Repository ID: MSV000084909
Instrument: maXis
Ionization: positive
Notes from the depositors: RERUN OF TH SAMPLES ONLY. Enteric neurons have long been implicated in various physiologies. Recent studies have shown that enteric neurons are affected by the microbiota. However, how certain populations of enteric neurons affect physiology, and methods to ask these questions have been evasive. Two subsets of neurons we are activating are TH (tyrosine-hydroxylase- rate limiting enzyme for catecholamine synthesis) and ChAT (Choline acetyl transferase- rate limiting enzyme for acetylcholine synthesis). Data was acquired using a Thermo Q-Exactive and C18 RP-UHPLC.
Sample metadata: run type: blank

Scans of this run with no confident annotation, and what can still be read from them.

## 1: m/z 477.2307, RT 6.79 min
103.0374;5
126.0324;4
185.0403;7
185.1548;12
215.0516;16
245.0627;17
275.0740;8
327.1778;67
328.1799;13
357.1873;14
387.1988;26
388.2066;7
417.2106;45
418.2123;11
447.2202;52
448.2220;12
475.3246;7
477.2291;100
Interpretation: Tentative composition C20H38NaO11+. Estimated probability 0.66.
Peaks: 477.2291 C20H38NaO11+ (precursor); 447.2202 C19H36NaO10+ loss of CH2O; 275.0740 C9H16NaO8+; 185.1548 C11H21O2+; 185.0403 C6H10NaO5+; 103.0374 C4H7O3+

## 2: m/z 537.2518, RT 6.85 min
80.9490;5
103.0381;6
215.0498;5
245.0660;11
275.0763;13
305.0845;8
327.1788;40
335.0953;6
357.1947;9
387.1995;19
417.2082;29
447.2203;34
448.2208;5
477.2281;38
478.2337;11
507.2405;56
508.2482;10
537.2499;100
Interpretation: Tentative composition C22H42NaO13+. Estimated probability 0.51.
Peaks: 537.2499 C22H42NaO13+ (precursor); 507.2405 C21H40NaO12+ loss of CH2O; 477.2281 C20H38NaO11+ loss of C2H4O2; 335.0953 C11H20NaO10+; 327.1788 C15H28NaO6+; 305.0845 C10H18NaO9+; 275.0763 C11H15O8+; 245.0660 C10H13O7+; 103.0381 C4H7O3+

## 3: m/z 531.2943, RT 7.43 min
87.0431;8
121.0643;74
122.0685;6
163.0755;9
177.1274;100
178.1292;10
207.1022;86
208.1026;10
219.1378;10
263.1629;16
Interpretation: Tentatively Cc1cc(CCC(=O)OCCOCCOCCOC(=O)CCc2cc(C)c(O)c(C(C)(C)C)c2)ccc1O or a related isomer (C30H42O8, [M+H]+). Likely class: Benzene and substituted derivatives. Estimated probability 0.52.
Structure candidates for C30H42O8 [M+H]+, most likely first: Cc1cc(CCC(=O)OCCOCCOCCOC(=O)CCc2cc(C)c(O)c(C(C)(C)C)c2)ccc1O (0.41); other (0.59)
Peaks: 263.1629 C16H23O3+; 219.1378 C14H19O2+; 207.1022 C12H15O3+; 177.1274 C12H17O+; 163.0755 C10H11O2+; 121.0643 C8H9O+; 87.0431 C4H7O2+

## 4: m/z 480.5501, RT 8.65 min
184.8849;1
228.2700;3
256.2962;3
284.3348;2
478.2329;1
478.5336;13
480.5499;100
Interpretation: Tentative composition C33H70N+.

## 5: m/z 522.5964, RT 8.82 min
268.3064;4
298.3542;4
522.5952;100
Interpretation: Tentative composition C36H76N+. A better scan would help confirm this.

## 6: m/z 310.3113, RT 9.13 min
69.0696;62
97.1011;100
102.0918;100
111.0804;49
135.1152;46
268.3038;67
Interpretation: Tentative composition C20H40NO+. Estimated probability 0.65.
Peaks: 135.1152 C10H15+; 111.0804 C7H11O+; 102.0918 C5H12NO+; 97.1011 C7H13+; 69.0696 C5H9+

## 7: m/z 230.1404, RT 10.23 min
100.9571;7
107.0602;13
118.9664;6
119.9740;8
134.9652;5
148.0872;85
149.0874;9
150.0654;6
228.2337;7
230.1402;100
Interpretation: Tentative composition C12H16N5+. Estimated probability 0.59.
Peaks: 230.1402 C12H16N5+ (precursor); 148.0872 C8H10N3+ loss of C4H6N2; 107.0602 C6H7N2+

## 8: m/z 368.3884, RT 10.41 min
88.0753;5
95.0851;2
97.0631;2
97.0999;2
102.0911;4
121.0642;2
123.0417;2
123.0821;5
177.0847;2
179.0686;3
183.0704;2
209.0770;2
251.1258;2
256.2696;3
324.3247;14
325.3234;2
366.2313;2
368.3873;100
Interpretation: Tentative composition C24H50NO+. A better scan would help confirm this. Estimated probability 0.82.
Peaks: 368.3873 C24H50NO+ (precursor); 324.3247 C21H42NO+ loss of C3H8; 102.0911 C5H12NO+; 97.0999 C7H13+; 97.0631 C6H9O+; 95.0851 C7H11+; 88.0753 C4H10NO+

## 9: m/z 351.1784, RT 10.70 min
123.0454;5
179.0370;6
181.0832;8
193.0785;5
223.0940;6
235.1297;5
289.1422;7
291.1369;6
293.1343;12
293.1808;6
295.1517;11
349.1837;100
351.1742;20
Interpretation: Tentative composition C17H28NaO6+. The call may need more than this one scan. Much of the strong signal is not assigned to this ion.

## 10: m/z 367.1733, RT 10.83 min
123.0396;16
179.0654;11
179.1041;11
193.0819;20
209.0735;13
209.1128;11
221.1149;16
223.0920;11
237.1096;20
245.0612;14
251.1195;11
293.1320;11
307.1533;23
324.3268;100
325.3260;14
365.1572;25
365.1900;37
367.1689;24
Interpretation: Tentative composition C17H28NaO7+. The call may need more than this one scan.

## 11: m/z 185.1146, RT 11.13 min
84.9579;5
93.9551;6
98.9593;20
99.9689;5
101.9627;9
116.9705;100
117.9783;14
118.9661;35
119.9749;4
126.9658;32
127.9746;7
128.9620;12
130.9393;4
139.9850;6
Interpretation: Reads as inorganic or metal-containing ion. Estimated probability 0.80.

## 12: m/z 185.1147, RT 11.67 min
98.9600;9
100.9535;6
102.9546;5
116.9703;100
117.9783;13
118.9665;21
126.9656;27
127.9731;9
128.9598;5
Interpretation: Reads as inorganic or metal-containing ion. Estimated probability 0.80.

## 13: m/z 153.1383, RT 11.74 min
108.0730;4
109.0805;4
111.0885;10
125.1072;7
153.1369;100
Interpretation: The ion is C9H17N2+.

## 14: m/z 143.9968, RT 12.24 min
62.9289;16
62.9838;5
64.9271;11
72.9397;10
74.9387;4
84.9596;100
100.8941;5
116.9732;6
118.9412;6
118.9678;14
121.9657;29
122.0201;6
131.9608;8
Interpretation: Reads as inorganic or metal-containing ion. Estimated probability 0.80.
